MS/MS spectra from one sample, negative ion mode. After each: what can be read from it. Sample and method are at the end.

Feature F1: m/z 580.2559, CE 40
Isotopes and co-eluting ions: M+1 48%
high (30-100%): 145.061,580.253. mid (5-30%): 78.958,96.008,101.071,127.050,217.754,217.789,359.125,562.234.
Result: No confident formula. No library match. RT = 5.3 min

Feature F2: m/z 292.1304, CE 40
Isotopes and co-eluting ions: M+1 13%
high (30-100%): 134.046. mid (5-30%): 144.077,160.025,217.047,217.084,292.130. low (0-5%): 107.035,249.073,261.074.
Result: Tentative formulas, best first: C14H18N3O4-, score 0.85. The first would be C14H19N3O4 as [M-H]-. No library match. RT = 5.4 min

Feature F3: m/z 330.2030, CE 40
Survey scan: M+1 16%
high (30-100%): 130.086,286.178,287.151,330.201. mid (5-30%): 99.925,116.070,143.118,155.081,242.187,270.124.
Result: Main product ions: 286.178 C13H24N3O4-, 143.118 C7H15N2O-, 130.086 C6H12NO2-. Ion formula probably C15H28N3O5-. (p = 0.59). RT = 5.5 min.
Chance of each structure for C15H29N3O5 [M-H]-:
- 14% Thr-Val-Leu, CC(C)CC(NC(=O)C(NC(=O)C(N)C(C)O)C(C)C)C(=O)O
- 6% Val-Thr-Ile, CCC(C)C(NC(=O)C(NC(=O)C(N)C(C)C)C(C)O)C(=O)O
- 6% Thr-Val-Ile, CCC(C)C(NC(=O)C(NC(=O)C(N)C(C)O)C(C)C)C(=O)O
- 5% Val-Thr-Leu, CC(C)CC(NC(=O)C(NC(=O)C(N)C(C)C)C(C)O)C(=O)O
- 69% not listed

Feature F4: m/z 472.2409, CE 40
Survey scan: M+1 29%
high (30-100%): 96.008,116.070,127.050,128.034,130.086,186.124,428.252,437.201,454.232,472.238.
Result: Losses from the precursor: H2O + NH3 to 437.201, CO2 to 428.252. Tentative formulas, best first: C26H32F2N3O3-, score 0.16. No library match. RT = 5.5 min

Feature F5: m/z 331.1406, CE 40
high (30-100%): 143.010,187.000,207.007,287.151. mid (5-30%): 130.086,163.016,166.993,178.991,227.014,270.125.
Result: Losses from the precursor: CO2 to 287.151. The ion is C16H19N4O4-. The spectrum may be mixed. RT = 5.6 min

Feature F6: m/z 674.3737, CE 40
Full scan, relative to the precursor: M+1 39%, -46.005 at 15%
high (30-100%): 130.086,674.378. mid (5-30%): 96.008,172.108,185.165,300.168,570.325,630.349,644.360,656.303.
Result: Losses from the precursor: CH2O to 644.360. No confident formula. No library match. RT = 5.6 min

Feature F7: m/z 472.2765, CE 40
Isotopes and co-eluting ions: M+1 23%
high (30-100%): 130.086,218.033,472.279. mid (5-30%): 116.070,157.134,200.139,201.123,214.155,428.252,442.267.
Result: Losses from the precursor: CH2O to 442.267. No confident formula. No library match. RT = 5.6 min

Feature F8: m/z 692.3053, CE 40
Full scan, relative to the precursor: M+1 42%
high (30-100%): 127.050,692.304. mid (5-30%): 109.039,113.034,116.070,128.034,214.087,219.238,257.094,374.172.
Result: No confident formula. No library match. RT = 5.7 min

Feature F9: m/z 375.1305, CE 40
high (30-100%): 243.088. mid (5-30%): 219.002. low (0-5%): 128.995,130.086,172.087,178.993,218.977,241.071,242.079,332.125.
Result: Losses from the precursor: C5H8O4 to 243.088. The ion is C17H19N4O6-. This scan alone may not settle the call. (p = 0.92) The spectrum may be mixed. RT = 5.7 min

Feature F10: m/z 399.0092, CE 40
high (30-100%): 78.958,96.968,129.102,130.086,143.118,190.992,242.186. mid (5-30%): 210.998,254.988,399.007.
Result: Tentative formulas, best first: C11H16N2O8PS2-, score 0.31; C10H13ClN4O9P-, score 0.31. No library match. The spectrum may be mixed. RT = 5.7 min

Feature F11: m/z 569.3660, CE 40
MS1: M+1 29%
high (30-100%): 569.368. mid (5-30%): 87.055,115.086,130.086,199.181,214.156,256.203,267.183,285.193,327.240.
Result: No confident formula. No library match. RT = 5.7 min

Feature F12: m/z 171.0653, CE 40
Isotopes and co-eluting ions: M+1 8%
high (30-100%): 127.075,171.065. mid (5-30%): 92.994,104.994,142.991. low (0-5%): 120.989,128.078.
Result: Losses from the precursor: CO2 to 127.075. Tentative formulas, best first: C8H11O4-, score 0.27. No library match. RT = 5.8 min

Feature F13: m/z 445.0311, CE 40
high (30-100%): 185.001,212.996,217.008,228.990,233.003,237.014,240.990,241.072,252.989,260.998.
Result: Tentative formulas, best first: C22H18ClO4S2-, score 0.12. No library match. The spectrum may be mixed. RT = 5.9 min

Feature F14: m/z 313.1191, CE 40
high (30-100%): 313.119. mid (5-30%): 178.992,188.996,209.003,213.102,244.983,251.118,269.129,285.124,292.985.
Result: Losses from the precursor: CO to 285.124, CO2 to 269.129. Ion formula probably C17H17N2O4-. Another ion of the same compound would help confirm this. The spectrum may be mixed. RT = 6.0 min

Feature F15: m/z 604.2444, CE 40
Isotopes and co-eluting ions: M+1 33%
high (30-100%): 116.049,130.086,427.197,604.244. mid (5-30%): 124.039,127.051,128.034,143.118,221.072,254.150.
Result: Tentative formulas, best first: C36H34N3O6-, score 0.20. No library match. RT = 6.0 min

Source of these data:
Organism: Edwardsiella tarda
Acquired on: Agilent 6470A
This injection: medium: M9 minimal medium; material: Bacterial cells; strain: ATCC 15947; treatment: exogenous L-arginine; time: 5 h; chromatography: Normal phase; Agilent ZORBAX Eclipse Plus C18 (100 x 2.1 mm, 3.5 µm)
Dataset: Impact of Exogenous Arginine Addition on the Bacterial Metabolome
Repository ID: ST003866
